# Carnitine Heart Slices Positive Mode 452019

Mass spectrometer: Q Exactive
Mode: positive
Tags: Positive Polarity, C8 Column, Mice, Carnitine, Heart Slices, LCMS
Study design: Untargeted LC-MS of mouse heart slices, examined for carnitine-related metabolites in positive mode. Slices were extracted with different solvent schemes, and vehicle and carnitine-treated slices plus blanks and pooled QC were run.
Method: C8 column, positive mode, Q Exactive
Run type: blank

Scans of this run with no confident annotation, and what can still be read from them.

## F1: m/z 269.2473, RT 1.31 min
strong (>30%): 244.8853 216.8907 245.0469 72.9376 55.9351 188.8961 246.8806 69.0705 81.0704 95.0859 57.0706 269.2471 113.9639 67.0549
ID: The ion is C17H33O2+. Some main peaks are unassigned, so the spectrum may be mixed.

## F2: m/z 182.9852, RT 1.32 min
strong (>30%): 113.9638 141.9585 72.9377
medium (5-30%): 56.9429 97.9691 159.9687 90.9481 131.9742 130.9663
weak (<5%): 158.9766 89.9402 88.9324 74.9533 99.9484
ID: Reads as inorganic or metal-containing ion.

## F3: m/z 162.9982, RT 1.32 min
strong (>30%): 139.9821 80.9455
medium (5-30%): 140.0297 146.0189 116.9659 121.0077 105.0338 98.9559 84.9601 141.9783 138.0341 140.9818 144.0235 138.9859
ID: Reads as inorganic or metal-containing ion. This scan alone may not settle the call.

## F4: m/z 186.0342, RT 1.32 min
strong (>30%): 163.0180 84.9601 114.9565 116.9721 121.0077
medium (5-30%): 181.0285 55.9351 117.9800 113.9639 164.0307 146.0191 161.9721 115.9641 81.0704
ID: Unknown.

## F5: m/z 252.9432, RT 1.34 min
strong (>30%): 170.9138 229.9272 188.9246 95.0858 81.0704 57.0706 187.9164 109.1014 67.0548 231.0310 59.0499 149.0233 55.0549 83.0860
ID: Reads as iron adduct ion (FeC5H8NO5Cl+).

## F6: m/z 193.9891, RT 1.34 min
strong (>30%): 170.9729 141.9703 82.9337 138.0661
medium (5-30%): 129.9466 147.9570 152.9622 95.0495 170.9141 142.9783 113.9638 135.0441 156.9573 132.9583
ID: Reads as inorganic or metal-containing ion. This scan alone may not settle the call.

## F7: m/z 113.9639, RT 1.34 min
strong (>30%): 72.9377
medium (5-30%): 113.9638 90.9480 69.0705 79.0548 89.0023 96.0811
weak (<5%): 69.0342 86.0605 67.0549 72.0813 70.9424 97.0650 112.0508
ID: Reads as iron adduct ion (FeC2H4NO+).

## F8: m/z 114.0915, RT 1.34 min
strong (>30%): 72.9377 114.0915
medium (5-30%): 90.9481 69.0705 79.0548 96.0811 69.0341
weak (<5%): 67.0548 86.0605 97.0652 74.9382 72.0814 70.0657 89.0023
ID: Tentative composition C6H12NO+.

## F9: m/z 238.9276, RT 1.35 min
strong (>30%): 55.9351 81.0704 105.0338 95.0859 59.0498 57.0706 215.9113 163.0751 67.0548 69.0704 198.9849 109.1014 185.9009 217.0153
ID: Reads as inorganic or metal-containing ion. This scan alone may not settle the call.

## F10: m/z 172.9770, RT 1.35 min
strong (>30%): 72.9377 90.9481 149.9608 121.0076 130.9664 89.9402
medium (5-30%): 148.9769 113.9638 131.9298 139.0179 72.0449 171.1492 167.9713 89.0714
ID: Reads as inorganic or metal-containing ion.

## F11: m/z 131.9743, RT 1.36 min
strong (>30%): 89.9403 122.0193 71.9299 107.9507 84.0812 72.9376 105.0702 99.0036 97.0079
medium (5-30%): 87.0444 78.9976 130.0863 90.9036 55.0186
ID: No confident match or formula.

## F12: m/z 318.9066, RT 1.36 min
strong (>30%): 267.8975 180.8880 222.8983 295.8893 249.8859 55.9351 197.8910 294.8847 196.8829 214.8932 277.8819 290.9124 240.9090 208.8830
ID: Reads as inorganic or metal-containing ion.

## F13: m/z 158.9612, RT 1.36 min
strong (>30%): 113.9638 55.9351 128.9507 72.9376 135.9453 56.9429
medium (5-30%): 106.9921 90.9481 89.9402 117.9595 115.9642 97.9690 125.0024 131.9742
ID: Reads as inorganic or metal-containing ion.

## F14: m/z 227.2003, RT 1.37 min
strong (>30%): 113.9639 95.0859 [C7H11+] 81.0703 [C6H9+] 69.0704 [C5H9+] 67.0548 [C5H7+] 55.0549 [C4H7+] 109.1014 [C8H13+] 72.9377 57.0706 [C4H9+] 93.0702 [C7H9+] 83.0860 [C6H11+] 227.1999 [precursor] 55.9351 202.9998
ID: Ion C14H27O2+, likely [M+H]+ of C14H26O2; structure open.

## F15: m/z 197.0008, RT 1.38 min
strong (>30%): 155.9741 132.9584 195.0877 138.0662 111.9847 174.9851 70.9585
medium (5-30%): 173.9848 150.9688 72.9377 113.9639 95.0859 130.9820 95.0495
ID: Reads as inorganic or metal-containing ion.

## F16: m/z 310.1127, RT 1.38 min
strong (>30%): 274.0915 [C11H16NO7+ (2 H2O lost)] 121.0285 [C7H5O2+] 167.0337 [C8H7O4+] 286.8962 292.1031 [C11H18NO8+ (H2O lost)] 232.0810 [C9H14NO6+ (C2H6O3 lost)]
medium (5-30%): 244.8856 197.0445 [C9H9O5+] 216.8911 60.0451 [C2H6NO+] 112.0397 [C5H6NO2+] 84.0448 [C4H6NO+] 68.0502 [C4H6N+] 57.0705 [C4H9+]
ID: [M+H]+ of C11H19NO9; a weak lead is N-acetylneuraminate, CC(=O)NC1C(O)CC(O)(C(=O)O)OC1C(O)C(O)CO or something close to it. Class: Organooxygen compounds.
Chance of each structure for C11H19NO9 [M+H]+: N-acetylneuraminate, CC(=O)NC1C(O)CC(O)(C(=O)O)OC1C(O)C(O)CO, p=23%; Aceneuramic acid, CC(=O)NC(C(O)CC(=O)C(=O)O)C(O)C(O)C(O)CO, p=21%; CC(=O)NC1C(O)CC(O)(C(=O)O)OC(CO)C(O)C1O, p=6%; CC(=O)NC(C(O)C(O)CO)C1OC(O)(C(=O)O)CC1O, p=5%; CC(=O)NC1C(O)CC(O)(C(=O)O)OC(C(O)CO)C1O, p=5%; not listed, p=40%

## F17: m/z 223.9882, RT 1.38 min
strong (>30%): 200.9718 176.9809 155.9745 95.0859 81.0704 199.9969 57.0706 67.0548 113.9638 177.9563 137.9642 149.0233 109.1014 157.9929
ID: Reads as inorganic or metal-containing ion. This scan alone may not settle the call.

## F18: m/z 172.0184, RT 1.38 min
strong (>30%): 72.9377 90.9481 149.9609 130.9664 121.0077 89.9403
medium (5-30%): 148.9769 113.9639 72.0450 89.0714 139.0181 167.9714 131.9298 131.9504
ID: Reads as inorganic or metal-containing ion.

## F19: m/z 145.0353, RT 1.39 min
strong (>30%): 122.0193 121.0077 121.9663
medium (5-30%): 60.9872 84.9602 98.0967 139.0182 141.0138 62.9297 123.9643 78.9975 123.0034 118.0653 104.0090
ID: Not annotated.

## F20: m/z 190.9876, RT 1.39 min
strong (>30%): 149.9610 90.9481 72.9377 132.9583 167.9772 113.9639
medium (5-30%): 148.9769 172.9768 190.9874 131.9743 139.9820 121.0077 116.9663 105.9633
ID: Reads as inorganic or metal-containing ion.

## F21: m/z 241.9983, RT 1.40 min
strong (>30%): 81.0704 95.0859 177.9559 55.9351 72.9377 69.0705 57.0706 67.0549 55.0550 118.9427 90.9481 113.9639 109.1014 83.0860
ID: Reads as inorganic or metal-containing ion.

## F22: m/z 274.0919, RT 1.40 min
strong (>30%): 121.0286 [C7H5O2+] 167.0338 [C8H7O4+] 274.0917 [precursor] 55.9352 252.8725 72.9377 208.8833 84.9603 197.0445 [C9H9O5+ (C2H7NO2 lost)]
medium (5-30%): 60.0451 [C2H6NO+] 95.0860 [C7H11+] 90.9481 226.8932 67.0549 [C5H7+]
ID: [M+H-H2O]+ of C11H17NO8; a weak lead is 5-N-Acetyl-2-deoxy-2,3-didehydro-neuraminic acid, CC(=O)NC1C(O)C=C(C(=O)O)OC1C(O)C(O)CO or something close to it.
Chance of each structure: 5-N-Acetyl-2-deoxy-2,3-didehydro-neuraminic acid, CC(=O)NC1C(O)C=C(C(=O)O)OC1C(O)C(O)CO as [M+H-H2O]+, p=29%; CC1=NC2C(C=C(C(=O)O)OC2C(O)C(O)CO)O1 as [M+H]+, p=5%; CC(=O)NC1C2CC(O)(OC1C(O)C(O)CO)C(=O)O2 as [M+H-H2O]+, p=5%; not listed, p=61%

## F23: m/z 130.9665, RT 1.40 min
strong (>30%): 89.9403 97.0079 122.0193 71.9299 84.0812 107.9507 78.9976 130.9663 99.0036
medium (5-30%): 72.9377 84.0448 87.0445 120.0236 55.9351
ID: Neutral losses: C2H5NO2 to 55.9351.

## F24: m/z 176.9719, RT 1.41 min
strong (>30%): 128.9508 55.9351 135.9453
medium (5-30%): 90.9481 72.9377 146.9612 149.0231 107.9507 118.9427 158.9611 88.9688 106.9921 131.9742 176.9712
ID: Reads as inorganic or metal-containing ion.

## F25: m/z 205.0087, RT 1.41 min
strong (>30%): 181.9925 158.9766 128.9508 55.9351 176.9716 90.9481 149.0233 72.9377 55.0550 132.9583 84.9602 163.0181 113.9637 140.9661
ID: Not annotated.

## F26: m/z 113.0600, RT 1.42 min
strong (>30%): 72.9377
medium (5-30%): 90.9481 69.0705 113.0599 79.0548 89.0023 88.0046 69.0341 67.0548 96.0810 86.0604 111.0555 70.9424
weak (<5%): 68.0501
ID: The ion is C6H9O2+. May be an in-source fragment. Some main peaks are unassigned, so the spectrum may be mixed.

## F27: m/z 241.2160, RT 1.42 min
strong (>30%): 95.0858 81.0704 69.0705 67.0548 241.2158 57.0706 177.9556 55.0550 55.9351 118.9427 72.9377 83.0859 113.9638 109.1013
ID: Small ions: 109.1013 C8H13+, 95.0858 C7H11+, 83.0859 C6H11+, 81.0704 C6H9+, 69.0705 C5H9+, 67.0548 C5H7+, 57.0706 C4H9+, 55.0550 C4H7+.

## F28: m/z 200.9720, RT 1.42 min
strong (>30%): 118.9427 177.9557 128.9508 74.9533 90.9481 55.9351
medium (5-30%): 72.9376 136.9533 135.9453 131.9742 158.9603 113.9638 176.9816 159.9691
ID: Reads as inorganic or metal-containing ion.

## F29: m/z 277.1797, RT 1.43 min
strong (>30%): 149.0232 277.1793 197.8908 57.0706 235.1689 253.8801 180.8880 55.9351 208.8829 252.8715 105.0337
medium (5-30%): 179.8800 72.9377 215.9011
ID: Tentative composition C17H25O3+. Some main peaks are unassigned, so the spectrum may be mixed.
